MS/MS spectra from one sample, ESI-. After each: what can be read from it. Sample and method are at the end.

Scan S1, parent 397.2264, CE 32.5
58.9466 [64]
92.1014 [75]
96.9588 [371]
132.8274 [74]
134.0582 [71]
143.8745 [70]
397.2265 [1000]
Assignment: Best ion formula, uncertain: C18H37O7S-. (p = 0.50). Retention 2.0 min.
Possible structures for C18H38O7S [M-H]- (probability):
- 0.22 2-[2-(2-dodecoxyethoxy)ethoxy]ethyl hydrogen sulfate, CCCCCCCCCCCCOCCOCCOCCOS(=O)(=O)O
- 0.04 9,10,18-trihydroxyoctadecan-8-yl hydrogen sulfate, CCCCCCCC(OS(=O)(=O)O)C(O)C(O)CCCCCCCCO
- 0.74 not listed
Fragment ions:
- 397.2265 = precursor
- 96.9588 = HO4S-

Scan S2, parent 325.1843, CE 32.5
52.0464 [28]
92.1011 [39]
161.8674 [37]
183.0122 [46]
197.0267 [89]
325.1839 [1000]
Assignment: Likely formula C18H30O3S ([M-H]-, ion C18H29O3S-). Retention 2.1 min.

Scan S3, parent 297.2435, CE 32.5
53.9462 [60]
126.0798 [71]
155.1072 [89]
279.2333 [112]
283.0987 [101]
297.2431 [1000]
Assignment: Composition C18H33O3-; not identified further. Retention 2.1 min.

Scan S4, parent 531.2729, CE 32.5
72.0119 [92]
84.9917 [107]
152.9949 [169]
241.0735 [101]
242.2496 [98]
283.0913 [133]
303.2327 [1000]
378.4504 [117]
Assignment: Best ion formula, uncertain: C26H44O9P-. Retention 2.1 min.

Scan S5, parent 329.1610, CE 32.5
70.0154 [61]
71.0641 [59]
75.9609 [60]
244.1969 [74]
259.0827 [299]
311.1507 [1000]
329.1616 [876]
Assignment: Formula candidates: C17H21N4O3- (score 0.14, explains 61%). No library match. Retention 2.1 min.

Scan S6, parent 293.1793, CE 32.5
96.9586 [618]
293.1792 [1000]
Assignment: Likely formula C14H30O4S ([M-H]-, ion C14H29O4S-). Likely class: Organic sulfuric acids and derivatives. (p = 0.84). Retention 2.1 min.
Possible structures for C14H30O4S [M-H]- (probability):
- 0.39 sodium-tetradecyl-sulfate, CCCCC(CC)CCC(CC(C)C)OS(=O)(=O)O
- 0.08 Myristyl sulfate, CCCCCCCCCCCCCCOS(=O)(=O)O
- 0.03 tetradecan-2-yl hydrogen sulfate, CCCCCCCCCCCCC(C)OS(=O)(=O)O
- 0.50 not listed
Fragment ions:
- 293.1792 = precursor
- 96.9586 = HO4S- loss of C14H28

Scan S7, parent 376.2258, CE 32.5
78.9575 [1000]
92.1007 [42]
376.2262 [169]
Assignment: Composition C18H35NO5P-; not identified further. This scan alone may not settle the call. Some main peaks are unassigned, so the spectrum may be mixed. Retention 2.1 min.

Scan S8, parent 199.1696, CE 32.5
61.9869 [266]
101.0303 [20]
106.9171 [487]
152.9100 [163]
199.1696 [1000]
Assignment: Best ion formula, uncertain: C12H23O2-. Retention 2.1 min.

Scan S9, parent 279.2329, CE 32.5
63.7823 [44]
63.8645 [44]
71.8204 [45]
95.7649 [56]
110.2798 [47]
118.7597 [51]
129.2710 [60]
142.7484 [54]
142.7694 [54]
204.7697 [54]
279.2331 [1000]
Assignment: Composition C18H31O2-; not identified further. Another ion of the same compound would help confirm this. Retention 2.2 min.

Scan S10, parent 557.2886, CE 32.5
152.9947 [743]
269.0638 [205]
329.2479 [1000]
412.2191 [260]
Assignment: Likely the lipid LPG 22:5 (C28H47O9P, [M-H]-). (p = 0.78). Retention 2.2 min.
Fragment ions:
- 329.2479 = C22H33O2-
- 152.9947 = C3H6O5P-

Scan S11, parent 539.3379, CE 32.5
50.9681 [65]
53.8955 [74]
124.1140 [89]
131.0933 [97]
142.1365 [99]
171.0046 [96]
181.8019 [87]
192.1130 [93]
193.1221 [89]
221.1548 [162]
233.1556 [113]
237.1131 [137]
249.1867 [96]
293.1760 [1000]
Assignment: Best ion formula, uncertain: C33H47O6-. Another ion of the same compound would help confirm this. Retention 2.2 min.

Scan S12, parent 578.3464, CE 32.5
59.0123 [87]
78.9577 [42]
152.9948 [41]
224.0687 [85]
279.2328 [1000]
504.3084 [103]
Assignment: Best ion formula, uncertain: C28H53NO9P-. Retention 2.3 min.

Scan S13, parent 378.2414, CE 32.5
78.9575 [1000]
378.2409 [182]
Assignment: Composition C18H37NO5P-; not identified further. This scan alone may not settle the call. Some main peaks are unassigned, so the spectrum may be mixed. Retention 2.3 min.

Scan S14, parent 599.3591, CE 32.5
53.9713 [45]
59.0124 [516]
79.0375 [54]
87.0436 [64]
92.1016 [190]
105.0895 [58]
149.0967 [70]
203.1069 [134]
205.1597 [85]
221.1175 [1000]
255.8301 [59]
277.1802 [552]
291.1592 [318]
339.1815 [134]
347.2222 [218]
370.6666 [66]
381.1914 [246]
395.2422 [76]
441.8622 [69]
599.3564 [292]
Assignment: Likely formula C35H52O8 ([M-H]-, ion C35H51O8-). (p = 0.85). Retention 2.3 min.
Possible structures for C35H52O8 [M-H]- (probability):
- 0.16 CC(C)(C)c1cc(CCC(=O)OCC(CO)(CO)COC(=O)CCc2cc(C(C)(C)C)c(O)c(C(C)(C)C)c2)ccc1O (in silico)
- 0.84 not listed
Fragment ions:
- 599.3564 = precursor
- 395.2422 = C22H35O6-
- 291.1592 = C17H23O4-
- 277.1802 = C17H25O3-
- 221.1175 = C13H17O3-
- 203.1069 = C13H15O2-
- 149.0967 = C10H13O-

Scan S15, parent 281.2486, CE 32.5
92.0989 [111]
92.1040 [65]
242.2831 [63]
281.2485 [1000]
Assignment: Composition C18H33O2-; not identified further. May be an in-source fragment. Retention 2.4 min.

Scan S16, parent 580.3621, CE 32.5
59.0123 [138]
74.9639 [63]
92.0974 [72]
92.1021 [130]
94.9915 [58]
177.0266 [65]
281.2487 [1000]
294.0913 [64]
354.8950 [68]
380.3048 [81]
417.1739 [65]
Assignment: Composition C28H55NO9P-; not identified further. This scan alone may not settle the call. Retention 2.4 min.

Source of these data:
Organism: Homo sapiens
MS platform: Thermo Q Exactive Orbitrap
Material: cultured CD34+-derived reticulocytes
Extract: MeOH:MeCN:H2O (5:3:2)
Method: lipidomics, negative mode
Title: Complete absence of GLUT1 does not impair human terminal erythroid differentiation
Repository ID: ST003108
